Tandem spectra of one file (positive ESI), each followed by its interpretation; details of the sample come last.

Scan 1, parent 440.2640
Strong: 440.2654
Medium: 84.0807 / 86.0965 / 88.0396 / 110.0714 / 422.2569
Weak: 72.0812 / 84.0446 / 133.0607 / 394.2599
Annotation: Composition C23H38NO7+; not identified further. A better scan would help confirm this. Confidence 0.91. The spectrum may be mixed. Retention time: 7.4 min. Energy setting: 32.

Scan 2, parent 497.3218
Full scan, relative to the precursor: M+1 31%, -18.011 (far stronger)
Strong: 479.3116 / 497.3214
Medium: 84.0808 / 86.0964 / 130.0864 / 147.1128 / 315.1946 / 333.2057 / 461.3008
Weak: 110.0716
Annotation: Mass differences fit H2O to 479.3116, 2 H2O to 461.3008. Tentative composition C26H45N2O7+. A better scan would help confirm this. Confidence 0.81. Retention time: 7.3 min. Energy setting: 32.

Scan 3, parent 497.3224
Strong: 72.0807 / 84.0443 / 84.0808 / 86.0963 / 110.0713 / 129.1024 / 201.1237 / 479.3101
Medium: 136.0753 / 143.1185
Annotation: Tentative composition C26H45N2O7+. Another ion of the same compound would help confirm this. Confidence 0.63. The spectrum may be mixed. Retention time: 7.2 min. Energy setting: 32.

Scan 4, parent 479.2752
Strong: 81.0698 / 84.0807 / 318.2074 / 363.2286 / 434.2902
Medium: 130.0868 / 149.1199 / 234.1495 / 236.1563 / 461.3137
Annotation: Tentative composition C25H39N2O7+. A better scan would help confirm this. Confidence 0.73. The spectrum may be mixed. Retention time: 7.4 min. Energy setting: 32.

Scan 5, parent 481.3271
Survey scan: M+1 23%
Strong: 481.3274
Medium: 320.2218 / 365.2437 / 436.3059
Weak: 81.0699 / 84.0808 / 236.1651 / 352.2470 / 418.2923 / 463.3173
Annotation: Mass differences fit H2O to 463.3173, CH3NO to 436.3059. Tentative composition C26H45N2O6+. Confidence 0.82. Retention time: 7.4 min. Energy setting: 32.

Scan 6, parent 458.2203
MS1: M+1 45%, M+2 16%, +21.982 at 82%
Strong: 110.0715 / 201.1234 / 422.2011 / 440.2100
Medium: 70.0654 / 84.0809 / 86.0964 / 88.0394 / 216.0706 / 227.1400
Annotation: Mass differences fit H2O to 440.2100. Small ions: 110.0715 C5H8N3+, 88.0394 C3H6NO2+, 86.0964 C5H12N+, 84.0809 C5H10N+, 70.0654 C4H8N+. Possible markers: 110.0715 (histidine immonium), 86.0964 (leucine or isoleucine immonium). No formula scored well. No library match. Retention time: 7.4 min. Energy setting: 32.

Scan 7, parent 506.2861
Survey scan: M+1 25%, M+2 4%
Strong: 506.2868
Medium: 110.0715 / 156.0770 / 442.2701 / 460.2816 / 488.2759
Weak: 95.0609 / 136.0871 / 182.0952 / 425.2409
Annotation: Mass differences fit H2O to 488.2759, CH2O2 to 460.2816, CH2O2 + H2O to 442.2701. Peaks explained: 488.2759 C26H38N3O6+, 460.2816 C25H38N3O5+, 156.0770 C6H10N3O2+, 110.0715 C5H8N3+. Ion C26H40N3O7+, likely [M+H]+ of C26H39N3O7; structure open. Confidence 0.80. Retention time: 7.2 min. Energy setting: 32.

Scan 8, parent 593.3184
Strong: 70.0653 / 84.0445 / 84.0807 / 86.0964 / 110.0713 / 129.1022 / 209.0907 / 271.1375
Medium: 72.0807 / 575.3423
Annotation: Small ions: 129.1022 C6H13N2O+, 110.0713 C5H8N3+, 86.0964 C5H12N+, 84.0807 C5H10N+, 84.0445 C4H6NO+, 72.0807 C4H10N+, 70.0653 C4H8N+. Possible markers: 110.0713 (histidine immonium), 86.0964 (leucine or isoleucine immonium), 84.0807 (lysine or pipecolate immonium). Ranked ion formulas (unconfirmed): C29H45N4O9+ 0.09. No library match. Retention time: 7.3 min. Energy setting: 32.

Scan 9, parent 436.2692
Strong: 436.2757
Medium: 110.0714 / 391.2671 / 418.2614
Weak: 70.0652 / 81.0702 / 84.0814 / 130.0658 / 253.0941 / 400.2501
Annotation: Small ions: 130.0658 C9H8N+, 110.0714 C5H8N3+, 84.0814 C5H10N+, 81.0702 C6H9+, 70.0652 C4H8N+. Possible markers: 130.0658 (indole methylene), 110.0714 (histidine immonium), 84.0814 (lysine or pipecolate immonium). No formula scored well. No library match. The spectrum may be mixed. Retention time: 7.4 min. Energy setting: 32.

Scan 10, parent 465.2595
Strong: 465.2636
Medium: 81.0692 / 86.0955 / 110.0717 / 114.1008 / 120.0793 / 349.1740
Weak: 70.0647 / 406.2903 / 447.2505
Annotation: Mass differences fit H2O to 447.2505. Small ions: 110.0717 C5H8N3+, 70.0647 C4H8N+. Possible markers: 110.0717 (histidine immonium), 70.0647 (proline immonium). No formula scored well. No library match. The spectrum may be mixed. Retention time: 7.3 min. Energy setting: 32.

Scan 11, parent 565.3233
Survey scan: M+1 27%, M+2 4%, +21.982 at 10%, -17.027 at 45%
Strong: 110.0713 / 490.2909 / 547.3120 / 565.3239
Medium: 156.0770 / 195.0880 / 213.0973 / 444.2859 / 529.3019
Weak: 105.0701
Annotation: Mass differences fit H2O to 547.3120, 2 H2O to 529.3019, C2H5NO2 to 490.2909. Tentative composition C28H45N4O8+. Confidence 0.63. Retention time: 7.4 min. Energy setting: 32.

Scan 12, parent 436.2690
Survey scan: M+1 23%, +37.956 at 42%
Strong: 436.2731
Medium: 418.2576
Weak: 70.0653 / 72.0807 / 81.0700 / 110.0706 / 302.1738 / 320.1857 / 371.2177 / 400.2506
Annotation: Mass differences fit H2O to 418.2576. Small ions: 81.0700 C6H9+, 72.0807 C4H10N+, 70.0653 C4H8N+. Possible markers: 70.0653 (proline immonium). No formula scored well. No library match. Retention time: 7.3 min. Energy setting: 32.

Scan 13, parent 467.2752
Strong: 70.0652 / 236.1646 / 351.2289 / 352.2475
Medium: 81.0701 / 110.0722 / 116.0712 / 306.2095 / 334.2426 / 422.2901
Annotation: Tentative composition C24H39N2O7+. A better scan would help confirm this. Confidence 0.79. The spectrum may be mixed. Retention time: 7.2 min. Energy setting: 32.

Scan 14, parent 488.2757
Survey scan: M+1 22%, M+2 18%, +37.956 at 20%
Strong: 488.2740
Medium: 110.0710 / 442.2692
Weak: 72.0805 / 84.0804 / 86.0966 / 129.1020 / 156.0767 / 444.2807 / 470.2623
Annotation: Tentative composition C26H38N3O6+. Confidence 0.57. Retention time: 7.4 min. Energy setting: 32.

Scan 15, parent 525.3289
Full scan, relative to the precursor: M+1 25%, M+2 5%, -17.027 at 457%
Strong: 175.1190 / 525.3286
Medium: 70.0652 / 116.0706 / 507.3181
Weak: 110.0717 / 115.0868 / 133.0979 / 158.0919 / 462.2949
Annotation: Mass differences fit H2O to 507.3181. Tentative composition C26H45N4O7+. Confidence 0.79. Retention time: 7.4 min. Energy setting: 32.

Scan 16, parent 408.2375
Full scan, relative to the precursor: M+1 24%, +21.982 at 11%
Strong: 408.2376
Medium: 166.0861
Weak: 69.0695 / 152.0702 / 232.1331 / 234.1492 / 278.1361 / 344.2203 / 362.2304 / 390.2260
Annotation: Mass differences fit H2O to 390.2260. Main product ions: 234.1492 C14H20NO2+, 232.1331 C14H18NO2+, 166.0861 C9H12NO2+, 152.0702 C8H10NO2+. Ion C22H34NO6+, likely [M+H]+ of C22H33NO6; structure open. Confidence 0.86. Retention time: 7.3 min. Energy setting: 32.

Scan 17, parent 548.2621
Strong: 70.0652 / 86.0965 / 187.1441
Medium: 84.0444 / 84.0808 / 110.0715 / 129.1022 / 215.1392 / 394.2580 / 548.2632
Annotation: Small ions: 129.1022 C6H13N2O+, 110.0715 C5H8N3+, 86.0965 C5H12N+, 84.0808 C5H10N+, 84.0444 C4H6NO+, 70.0652 C4H8N+. Possible markers: 86.0965 (leucine or isoleucine immonium), 84.0808 (lysine or pipecolate immonium), 84.0444 (glutamate or glutamine fragment). No formula scored well. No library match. The spectrum may be mixed. Retention time: 7.3 min. Energy setting: 32.

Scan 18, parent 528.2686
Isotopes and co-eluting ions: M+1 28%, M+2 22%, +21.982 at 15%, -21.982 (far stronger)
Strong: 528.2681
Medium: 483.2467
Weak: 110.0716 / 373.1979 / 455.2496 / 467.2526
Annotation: Mass differences fit CH3NO to 483.2467. Main product ions: 483.2467 C25H36N2NaO6+, 467.2526 C25H36N2NaO5+, 110.0716 C5H8N3+. Tentative composition C26H39N3NaO7+. Confidence 0.51. Retention time: 7.2 min. Energy setting: 32.

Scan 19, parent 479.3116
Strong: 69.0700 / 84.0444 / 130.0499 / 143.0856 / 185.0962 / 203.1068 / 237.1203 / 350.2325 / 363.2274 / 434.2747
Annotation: Composition C26H43N2O6+; not identified further. A better scan would help confirm this. Confidence 0.91. The spectrum may be mixed. Retention time: 7.2 min. Energy setting: 32.

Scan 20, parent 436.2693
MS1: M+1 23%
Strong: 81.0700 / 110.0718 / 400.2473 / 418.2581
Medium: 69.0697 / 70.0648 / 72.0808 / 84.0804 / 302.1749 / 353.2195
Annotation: Mass differences fit H2O to 418.2581. Small ions: 84.0804 C5H10N+, 81.0700 C6H9+, 72.0808 C4H10N+, 70.0648 C4H8N+, 69.0697 C5H9+. Possible markers: 84.0804 (lysine or pipecolate immonium), 70.0648 (proline immonium). No formula scored well. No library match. Retention time: 7.2 min. Energy setting: 32.

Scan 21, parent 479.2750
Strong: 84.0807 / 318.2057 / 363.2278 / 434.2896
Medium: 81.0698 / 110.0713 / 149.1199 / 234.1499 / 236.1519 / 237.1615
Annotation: Tentative composition C25H39N2O7+. A better scan would help confirm this. Confidence 0.73. The spectrum may be mixed. Retention time: 7.2 min. Energy setting: 32.

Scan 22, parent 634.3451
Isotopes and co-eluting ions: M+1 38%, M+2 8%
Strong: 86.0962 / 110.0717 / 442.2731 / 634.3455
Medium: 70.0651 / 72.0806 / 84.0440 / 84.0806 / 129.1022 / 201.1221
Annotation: Small ions: 129.1022 C6H13N2O+, 110.0717 C5H8N3+, 86.0962 C5H12N+, 84.0806 C5H10N+, 84.0440 C4H6NO+, 72.0806 C4H10N+, 70.0651 C4H8N+. Possible markers: 110.0717 (histidine immonium), 86.0962 (leucine or isoleucine immonium), 84.0806 (lysine or pipecolate immonium). Ranked ion formulas (unconfirmed): C31H48N5O9+ 0.29. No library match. Retention time: 7.2 min. Energy setting: 32.

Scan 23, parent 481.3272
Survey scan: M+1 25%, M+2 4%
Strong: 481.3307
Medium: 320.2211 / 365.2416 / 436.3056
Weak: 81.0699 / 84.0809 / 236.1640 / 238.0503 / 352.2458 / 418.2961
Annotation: Mass differences fit CH3NO to 436.3056. Small ions: 84.0809 C5H10N+, 81.0699 C6H9+. Possible markers: 84.0809 (lysine or pipecolate immonium). No formula scored well. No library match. Retention time: 7.3 min. Energy setting: 32.

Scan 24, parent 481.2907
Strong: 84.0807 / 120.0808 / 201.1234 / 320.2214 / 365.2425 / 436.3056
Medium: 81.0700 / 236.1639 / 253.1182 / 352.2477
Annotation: Tentative composition C25H41N2O7+. A better scan would help confirm this. Confidence 0.88. The spectrum may be mixed. Retention time: 7.4 min. Energy setting: 32.

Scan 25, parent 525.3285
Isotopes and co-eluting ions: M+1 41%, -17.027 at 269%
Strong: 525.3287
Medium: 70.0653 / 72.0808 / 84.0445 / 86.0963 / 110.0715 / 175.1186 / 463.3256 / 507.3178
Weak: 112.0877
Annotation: Mass differences fit H2O to 507.3178. Tentative composition C26H45N4O7+. Confidence 0.79. Retention time: 7.3 min. Energy setting: 32.

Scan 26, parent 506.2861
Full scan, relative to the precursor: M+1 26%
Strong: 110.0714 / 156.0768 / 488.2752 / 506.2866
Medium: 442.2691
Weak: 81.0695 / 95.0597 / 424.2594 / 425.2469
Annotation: Mass differences fit H2O to 488.2752, CH2O2 + H2O to 442.2691. Ion C26H40N3O7+, likely [M+H]+ of C26H39N3O7; structure open. Confidence 0.80. Retention time: 7.4 min. Energy setting: 32.

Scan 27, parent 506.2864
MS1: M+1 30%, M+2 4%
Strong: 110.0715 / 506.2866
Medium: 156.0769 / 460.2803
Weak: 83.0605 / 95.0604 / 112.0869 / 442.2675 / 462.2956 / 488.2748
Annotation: Mass differences fit CH2O2 to 460.2803. Ion C26H40N3O7+, likely [M+H]+ of C26H39N3O7; structure open. Confidence 0.86. Retention time: 7.1 min. Energy setting: 32.

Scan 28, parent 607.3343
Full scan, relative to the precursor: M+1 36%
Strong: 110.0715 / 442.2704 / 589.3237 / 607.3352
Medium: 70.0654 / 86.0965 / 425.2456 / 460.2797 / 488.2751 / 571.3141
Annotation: Mass differences fit H2O to 589.3237, 2 H2O to 571.3141. Small ions: 110.0715 C5H8N3+, 86.0965 C5H12N+, 70.0654 C4H8N+. Possible markers: 110.0715 (histidine immonium), 86.0965 (leucine or isoleucine immonium), 70.0654 (proline immonium). Ranked ion formulas (unconfirmed): C30H47N4O9+ 0.44. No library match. Retention time: 7.2 min. Energy setting: 32.

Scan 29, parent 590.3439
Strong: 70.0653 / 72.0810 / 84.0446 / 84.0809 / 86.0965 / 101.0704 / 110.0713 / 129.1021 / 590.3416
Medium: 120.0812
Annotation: Tentative composition C25H46N7O9+. What was isolated is the M+2 isotope of that ion. Confidence 0.65. The spectrum may be mixed. Retention time: 7.4 min. Energy setting: 32.

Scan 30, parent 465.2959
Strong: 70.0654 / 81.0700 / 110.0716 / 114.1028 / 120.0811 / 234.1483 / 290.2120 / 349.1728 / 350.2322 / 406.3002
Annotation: Small ions: 120.0811 C8H10N+, 114.1028 C5H12N3+, 110.0716 C5H8N3+, 81.0700 C6H9+, 70.0654 C4H8N+. Possible markers: 120.0811 (phenylalanine immonium), 110.0716 (histidine immonium), 70.0654 (proline immonium). No formula scored well. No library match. The spectrum may be mixed. Retention time: 7.2 min. Energy setting: 32.

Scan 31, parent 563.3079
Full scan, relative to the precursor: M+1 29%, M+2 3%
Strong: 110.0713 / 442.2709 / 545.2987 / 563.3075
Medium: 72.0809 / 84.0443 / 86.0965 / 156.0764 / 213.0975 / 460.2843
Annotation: Mass differences fit H2O to 545.2987. Peaks explained: 545.2987 C28H41N4O7+, 442.2709 C25H36N3O4+, 110.0713 C5H8N3+. Tentative composition C28H43N4O8+. Confidence 0.59. Retention time: 7.1 min. Energy setting: 32.

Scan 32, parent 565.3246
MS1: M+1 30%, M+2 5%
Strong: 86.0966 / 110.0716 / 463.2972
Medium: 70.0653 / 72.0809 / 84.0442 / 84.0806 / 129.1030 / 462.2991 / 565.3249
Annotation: Small ions: 110.0716 C5H8N3+, 86.0966 C5H12N+, 84.0806 C5H10N+, 84.0442 C4H6NO+, 72.0809 C4H10N+, 70.0653 C4H8N+. Possible markers: 110.0716 (histidine immonium), 86.0966 (leucine or isoleucine immonium), 84.0806 (lysine or pipecolate immonium). Ranked ion formulas (unconfirmed): C25H49N4O8S+ 0.29. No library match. Retention time: 7.1 min. Energy setting: 32.

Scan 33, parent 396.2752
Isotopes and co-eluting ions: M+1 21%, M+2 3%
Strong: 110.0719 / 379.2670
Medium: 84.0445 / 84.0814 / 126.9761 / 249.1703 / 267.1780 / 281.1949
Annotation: Composition C22H38NO5+; not identified further. A better scan would help confirm this. Some main peaks are unassigned, so the spectrum may be mixed. Retention time: 7.3 min. Energy setting: 32.

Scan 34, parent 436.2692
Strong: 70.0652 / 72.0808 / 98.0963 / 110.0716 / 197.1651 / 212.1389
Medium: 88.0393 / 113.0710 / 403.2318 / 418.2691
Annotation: Composition C24H38NO6+; not identified further. A better scan would help confirm this. Confidence 0.97. The spectrum may be mixed. Retention time: 7.3 min. Energy setting: 32.

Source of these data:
Organism: Homo sapiens
Instrument: Thermo Q Exactive HF-X Orbitrap
Preparation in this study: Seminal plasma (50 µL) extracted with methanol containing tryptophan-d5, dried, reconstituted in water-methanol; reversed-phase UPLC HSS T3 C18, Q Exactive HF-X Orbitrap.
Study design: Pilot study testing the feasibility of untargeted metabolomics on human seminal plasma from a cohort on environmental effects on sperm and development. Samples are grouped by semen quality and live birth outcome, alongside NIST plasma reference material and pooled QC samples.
Run details: birth outcome: Live birth; material: seminal plasma; clinical group: normal semen quality
Dataset: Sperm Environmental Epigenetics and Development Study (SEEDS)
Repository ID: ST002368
